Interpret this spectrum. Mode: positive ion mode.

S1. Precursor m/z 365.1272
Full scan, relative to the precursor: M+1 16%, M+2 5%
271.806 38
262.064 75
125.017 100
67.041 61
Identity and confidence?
Tentative composition C16H21N4O4S+. Elutes at 258 s. Collision energy 50.
Peaks: 262.064 C12H12N3O2S+ (C4H9NO2 lost) | 125.017 C5H5N2S+

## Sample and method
Organism or sample type: Homo sapiens (uninfected)
Acquired on: Thermo Orbitrap Exploris 240
Time: 8 h
Dose: 41 µM
Health: uninfected
Material: red blood cells
Sample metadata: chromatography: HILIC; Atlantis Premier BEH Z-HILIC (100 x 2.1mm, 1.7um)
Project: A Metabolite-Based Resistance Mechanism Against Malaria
